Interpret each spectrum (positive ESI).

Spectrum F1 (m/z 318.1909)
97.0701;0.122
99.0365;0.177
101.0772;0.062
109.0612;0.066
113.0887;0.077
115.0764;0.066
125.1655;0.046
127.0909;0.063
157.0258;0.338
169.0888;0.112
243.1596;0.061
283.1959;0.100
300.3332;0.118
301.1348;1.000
Ion formula C15H28NO6+; adduct and structure open. A better scan would help confirm this. Some main peaks are unassigned, so the spectrum may be mixed. Eluted at 4.8 min.

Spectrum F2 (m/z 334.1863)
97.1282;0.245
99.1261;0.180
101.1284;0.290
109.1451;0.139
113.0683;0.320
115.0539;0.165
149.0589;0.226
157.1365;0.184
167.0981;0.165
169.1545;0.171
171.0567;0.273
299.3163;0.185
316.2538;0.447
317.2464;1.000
Ion formula C15H28NO7+; adduct and structure open. A better scan would help confirm this. Some main peaks are unassigned, so the spectrum may be mixed. Eluted at 4.5 min.

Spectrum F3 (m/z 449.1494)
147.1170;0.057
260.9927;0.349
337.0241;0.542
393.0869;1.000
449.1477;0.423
Precursor loses C4H8 to 393.0869. By mass alone: 147.1170 C11H15+. Eluted at 5.1 min.

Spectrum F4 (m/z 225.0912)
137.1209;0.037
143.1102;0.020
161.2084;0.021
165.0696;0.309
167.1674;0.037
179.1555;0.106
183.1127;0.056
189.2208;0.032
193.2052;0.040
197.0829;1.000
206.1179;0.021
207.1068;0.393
Ion formula C15H13O2+; adduct and structure open. A better scan would help confirm this. Some main peaks are unassigned, so the spectrum may be mixed. Eluted at 4.4 min.

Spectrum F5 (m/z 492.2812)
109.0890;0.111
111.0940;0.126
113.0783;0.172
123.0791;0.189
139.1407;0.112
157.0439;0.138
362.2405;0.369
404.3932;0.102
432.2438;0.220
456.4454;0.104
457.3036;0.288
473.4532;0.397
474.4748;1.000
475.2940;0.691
Tentative composition C23H42NO10+. A better scan would help confirm this. Some main peaks are unassigned, so the spectrum may be mixed. Eluted at 4.8 min.

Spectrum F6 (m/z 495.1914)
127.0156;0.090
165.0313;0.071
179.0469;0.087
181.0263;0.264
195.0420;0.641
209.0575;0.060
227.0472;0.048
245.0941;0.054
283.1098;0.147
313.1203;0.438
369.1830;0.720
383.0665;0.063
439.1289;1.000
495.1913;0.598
Precursor loses C4H8 to 439.1289. Formula candidates: C21H37O9P2+ (100% of fragment height). Top candidate: [M+H]+ of C21H36O9P2. Under C21H37O9P2+: main product ions: 439.1289 C17H29O9P2+, 383.0665 C13H21O9P2+, 369.1830 C19H30O5P+, 313.1203 C15H22O5P+, 283.1098 C14H20O4P+, 245.0941 C11H18O4P+, 227.0472 C10H12O4P+, 209.0575 C7H14O5P+, 195.0420 C6H12O5P+, 181.0263 C5H10O5P+, 179.0469 C6H12O4P+, 165.0313 C5H10O4P+, 127.0156 C2H8O4P+. Eluted at 4.5 min.

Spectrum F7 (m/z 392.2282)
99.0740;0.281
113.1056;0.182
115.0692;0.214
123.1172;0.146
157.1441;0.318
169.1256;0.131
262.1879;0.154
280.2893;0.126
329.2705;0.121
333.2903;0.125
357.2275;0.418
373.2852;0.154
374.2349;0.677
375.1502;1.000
Tentative composition C18H34NO8+. A better scan would help confirm this. Some main peaks are unassigned, so the spectrum may be mixed. Eluted at 4.7 min.

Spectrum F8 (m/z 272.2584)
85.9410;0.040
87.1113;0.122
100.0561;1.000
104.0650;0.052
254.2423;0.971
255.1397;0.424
Tentative composition C16H34NO2+. Some main peaks are unassigned, so the spectrum may be mixed. Eluted at 5.5 min.

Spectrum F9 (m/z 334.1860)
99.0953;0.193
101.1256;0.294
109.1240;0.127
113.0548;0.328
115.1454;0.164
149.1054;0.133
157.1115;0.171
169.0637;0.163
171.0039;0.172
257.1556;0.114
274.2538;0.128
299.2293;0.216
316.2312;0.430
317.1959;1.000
Ion formula C15H28NO7+; adduct and structure open. A better scan would help confirm this. Some main peaks are unassigned, so the spectrum may be mixed. Eluted at 4.2 min.

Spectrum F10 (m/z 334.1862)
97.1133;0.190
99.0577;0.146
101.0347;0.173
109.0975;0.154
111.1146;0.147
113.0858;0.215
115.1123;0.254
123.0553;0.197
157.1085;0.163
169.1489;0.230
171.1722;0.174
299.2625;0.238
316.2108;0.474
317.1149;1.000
Ion formula C15H28NO7+; adduct and structure open. A better scan would help confirm this. Some main peaks are unassigned, so the spectrum may be mixed. Eluted at 5.5 min.

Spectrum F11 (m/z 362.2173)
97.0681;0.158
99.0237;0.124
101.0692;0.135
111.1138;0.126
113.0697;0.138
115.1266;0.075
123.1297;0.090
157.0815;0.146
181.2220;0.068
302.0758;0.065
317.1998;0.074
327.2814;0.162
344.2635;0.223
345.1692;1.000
Ion formula C17H32NO7+; adduct and structure open. A better scan would help confirm this. Some main peaks are unassigned, so the spectrum may be mixed. Eluted at 4.0 min.

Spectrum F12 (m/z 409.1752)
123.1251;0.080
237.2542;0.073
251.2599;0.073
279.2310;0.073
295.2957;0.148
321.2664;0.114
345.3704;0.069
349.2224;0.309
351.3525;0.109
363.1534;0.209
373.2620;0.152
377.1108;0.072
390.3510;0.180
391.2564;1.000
Tentative composition C23H25N2O5+. A better scan would help confirm this. Some main peaks are unassigned, so the spectrum may be mixed. Eluted at 4.7 min.

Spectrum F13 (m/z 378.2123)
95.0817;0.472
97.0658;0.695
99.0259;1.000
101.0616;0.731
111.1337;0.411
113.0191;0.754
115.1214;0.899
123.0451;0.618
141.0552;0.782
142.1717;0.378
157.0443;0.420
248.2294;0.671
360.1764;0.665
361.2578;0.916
Tentative composition C17H32NO8+. Some main peaks are unassigned, so the spectrum may be mixed. Eluted at 4.1 min.

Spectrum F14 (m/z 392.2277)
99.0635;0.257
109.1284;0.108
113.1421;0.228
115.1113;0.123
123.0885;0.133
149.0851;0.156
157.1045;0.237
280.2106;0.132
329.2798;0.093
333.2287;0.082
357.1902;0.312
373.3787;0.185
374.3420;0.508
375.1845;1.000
Tentative composition C18H34NO8+. A better scan would help confirm this. Some main peaks are unassigned, so the spectrum may be mixed. Eluted at 4.1 min.

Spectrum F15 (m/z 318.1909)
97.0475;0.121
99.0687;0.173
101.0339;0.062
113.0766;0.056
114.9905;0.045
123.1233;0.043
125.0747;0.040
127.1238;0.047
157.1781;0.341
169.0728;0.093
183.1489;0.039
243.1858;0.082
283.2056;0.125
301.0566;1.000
Ion formula C15H28NO6+; adduct and structure open. A better scan would help confirm this. Some main peaks are unassigned, so the spectrum may be mixed. Eluted at 4.0 min.

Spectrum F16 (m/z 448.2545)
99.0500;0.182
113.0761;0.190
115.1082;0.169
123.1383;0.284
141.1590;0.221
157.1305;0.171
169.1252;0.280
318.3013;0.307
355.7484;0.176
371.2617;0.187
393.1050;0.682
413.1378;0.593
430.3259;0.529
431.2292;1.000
Precursor loses NH3 to 431.2292. Eluted at 5.2 min.

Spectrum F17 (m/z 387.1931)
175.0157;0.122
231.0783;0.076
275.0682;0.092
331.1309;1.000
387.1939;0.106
Precursor loses C4H8 to 331.1309. Formula candidates: C19H32O6P+ (100% of fragment height); C24H28NaO3+ (100% of fragment height). Under C19H32O6P+: fragments: 331.1309 C15H24O6P+, 275.0682 C11H16O6P+, 231.0783 C10H16O4P+, 175.0157 C6H8O4P+. Eluted at 4.4 min.

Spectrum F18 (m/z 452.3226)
101.0959;0.028
107.0703;0.088 C4H11O3+
111.0441;0.056 C6H7O2+
145.1226;0.699 C8H17O2+ (piece *CCOCCOCCCC)
155.0706;0.497 C8H11O3+
157.0862;0.176 C8H13O3+
163.1332;1.000 C8H19O3+ (piece *OCCOCCOCCCC)
173.0811;0.088 C8H13O4+
201.1125;0.022
217.1074;0.394 C10H17O5+
255.1596;0.375
261.1337;0.099
273.1700;0.079
317.1963;0.651
Likely Bis[2-(2-butoxyethoxy)ethyl] hexandioate, CCCCOCCOCCOC(=O)CCCCC(=O)OCCOCCOCCCC (C22H42O8, [M+NH4]+). (p = 0.72). Eluted at 4.9 min.
Candidates for C22H42O8 [M+NH4]+, with the chance of each: Bis[2-(2-butoxyethoxy)ethyl] hexandioate, CCCCOCCOCCOC(=O)CCCCC(=O)OCCOCCOCCCC (72%); bis[2-[2-(2-methylpropoxy)ethoxy]ethyl] hexanedioate, CC(C)COCCOCCOC(=O)CCCCC(=O)OCCOCCOCC(C)C (7%); bis[2-(2-butoxyethoxy)ethyl] 3-methylpentanedioate, CCCCOCCOCCOC(=O)CC(C)CC(=O)OCCOCCOCCCC (3%); not listed (18%)

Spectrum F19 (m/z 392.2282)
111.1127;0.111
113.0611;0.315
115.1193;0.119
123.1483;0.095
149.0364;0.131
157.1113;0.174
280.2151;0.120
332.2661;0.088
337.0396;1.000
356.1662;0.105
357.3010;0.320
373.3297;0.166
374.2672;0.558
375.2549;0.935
Tentative composition C18H34NO8+. A better scan would help confirm this. Some main peaks are unassigned, so the spectrum may be mixed. Eluted at 5.2 min.

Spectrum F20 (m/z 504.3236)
97.0646;0.039
99.0440;0.047
113.0596;0.035
115.0752;0.029
123.0797;0.025
217.0986;0.179 C10H18O3P+
218.1020;0.029
319.1079;0.062
353.1872;0.029
375.1721;1.000 C21H28O4P+
431.2348;0.658 C25H36O4P+ (loss of C4H11N)
447.1699;0.122
448.1724;0.094
487.2982;0.181 C29H44O4P+ (loss of NH3)
Tentative composition C29H47NO4P+. (p = 0.59). Eluted at 5.5 min.
Candidates for C29H43O4P [M+NH4]+, with the chance of each: CC(C)(C)c1cc2c(c(C(C)(C)C)c1)OP(=O)(O)Oc1c(cc(C(C)(C)C)cc1C(C)(C)C)C2 (47%); not listed (53%)

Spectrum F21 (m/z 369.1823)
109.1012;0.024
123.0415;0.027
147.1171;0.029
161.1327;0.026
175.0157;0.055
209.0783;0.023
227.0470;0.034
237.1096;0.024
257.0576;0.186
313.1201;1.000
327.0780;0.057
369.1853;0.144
Tentative composition C21H25N2O4+. A better scan would help confirm this. Eluted at 4.9 min.

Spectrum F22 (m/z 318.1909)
95.0853;0.069 C7H11+
97.0646;0.433 C6H9O+
99.0439;1.000 C5H7O2+
101.0597;0.109 C5H9O2+
111.0439;0.047 C6H7O2+
113.0596;0.069 C6H9O2+
115.0752;0.306 C6H11O2+
123.0805;0.095 C8H11O+
125.0599;0.063 C7H9O2+
137.0963;0.040
141.0908;0.053 C8H13O2+
145.0495;0.051 C6H9O4+
157.0860;0.276 C8H13O3+
169.0858;0.049 C9H13O3+
C15H28NO6+; most likely C15H24O6 as [M+NH4]+. No structure assigned. (p = 0.88). Eluted at 5.4 min.
Candidates for C15H24O6 [M+NH4]+, with the chance of each: CC=COC1C(C2COC(C)(C)O2)OC2OC(C)(C)OC21 (11%); not listed (89%)

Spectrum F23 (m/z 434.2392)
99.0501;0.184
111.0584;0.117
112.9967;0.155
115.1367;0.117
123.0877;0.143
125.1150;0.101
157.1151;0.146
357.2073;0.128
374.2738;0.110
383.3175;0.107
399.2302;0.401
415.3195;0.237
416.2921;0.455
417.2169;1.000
Tentative composition C20H36NO9+. A better scan would help confirm this. Some main peaks are unassigned, so the spectrum may be mixed. Eluted at 5.2 min.

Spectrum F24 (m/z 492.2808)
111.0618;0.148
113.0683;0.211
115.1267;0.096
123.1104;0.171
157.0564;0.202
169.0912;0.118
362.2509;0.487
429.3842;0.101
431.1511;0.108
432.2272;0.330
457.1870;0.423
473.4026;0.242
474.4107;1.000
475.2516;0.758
Ion formula C23H42NO10+; adduct and structure open. A better scan would help confirm this. Some main peaks are unassigned, so the spectrum may be mixed. Eluted at 4.3 min.

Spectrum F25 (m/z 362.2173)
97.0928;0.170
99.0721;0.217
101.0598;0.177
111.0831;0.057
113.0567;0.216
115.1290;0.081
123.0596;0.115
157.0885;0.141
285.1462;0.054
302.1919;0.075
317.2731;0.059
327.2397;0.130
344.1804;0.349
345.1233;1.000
Ion formula C17H32NO7+; adduct and structure open. A better scan would help confirm this. Some main peaks are unassigned, so the spectrum may be mixed. Eluted at 4.7 min.

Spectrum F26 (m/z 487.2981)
319.1095;0.104 C17H20O4P+
375.1722;1.000 C21H28O4P+
431.2349;0.262 C25H36O4P+ (loss of C4H8)
[M+H]+ of C29H43O4P; best candidate, uncertain: CC(C)(C)c1cc2c(c(C(C)(C)C)c1)OP(=O)(O)Oc1c(cc(C(C)(C)C)cc1C(C)(C)C)C2. (p = 0.52). Eluted at 5.3 min.
Candidates for C29H43O4P [M+H]+, with the chance of each: CC(C)(C)c1cc2c(c(C(C)(C)C)c1)OP(=O)(O)Oc1c(cc(C(C)(C)C)cc1C(C)(C)C)C2 (52%); CC(C)(C)c1ccc2c(C(C)(C)C)c1Cc1c(C(C)(C)C)ccc(c1C(C)(C)C)OP(=O)(O)O2 (4%); COP1(=O)Oc2c(cc(C(C)(C)C)cc2C(C)(C)C)-c2cc(C(C)(C)C)cc(C(C)(C)C)c2O1 (4%); CC(C)(C)c1cc2c(c(C(C)(C)C)c1)Cc1c(cc(C(C)(C)C)cc1C(C)(C)C)OP(=O)(O)O2 (4%); not listed (36%)

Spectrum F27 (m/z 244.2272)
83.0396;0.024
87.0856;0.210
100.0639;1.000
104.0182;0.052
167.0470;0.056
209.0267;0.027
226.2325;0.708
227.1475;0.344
Tentative composition C14H30NO2+. Some main peaks are unassigned, so the spectrum may be mixed. Eluted at 4.0 min.

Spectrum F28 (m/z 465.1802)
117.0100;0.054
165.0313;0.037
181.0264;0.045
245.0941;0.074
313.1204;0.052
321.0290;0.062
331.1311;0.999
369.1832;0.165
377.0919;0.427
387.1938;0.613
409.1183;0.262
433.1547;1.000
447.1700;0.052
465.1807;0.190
Precursor loses CH4O to 433.1547, C4H8 to 409.1183. Formula candidates: C20H35O8P2+ (100% of fragment height). Top candidate: [M+H]+ of C20H34O8P2. Under C20H35O8P2+: main product ions: 447.1700 C20H33O7P2+, 433.1547 C19H31O7P2+, 409.1183 C16H27O8P2+, 377.0919 C15H23O7P2+, 369.1832 C19H30O5P+, 321.0290 C11H15O7P2+, 313.1204 C15H22O5P+, 245.0941 C11H18O4P+, 181.0264 C5H10O5P+. Eluted at 4.4 min.

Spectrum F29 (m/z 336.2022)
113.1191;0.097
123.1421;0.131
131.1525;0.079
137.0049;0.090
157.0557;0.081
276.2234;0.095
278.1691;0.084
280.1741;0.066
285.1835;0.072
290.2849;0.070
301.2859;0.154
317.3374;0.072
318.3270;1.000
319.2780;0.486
Tentative composition C15H30NO7+. Another ion of the same compound would help confirm this. Some main peaks are unassigned, so the spectrum may be mixed. Eluted at 5.2 min.

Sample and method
Species: Homo sapiens
Acquired on: LTQ Velos ETD
Method: LC-MS/MS lipidomics positive mode
Clinical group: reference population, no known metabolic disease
Material: blood plasma
Study: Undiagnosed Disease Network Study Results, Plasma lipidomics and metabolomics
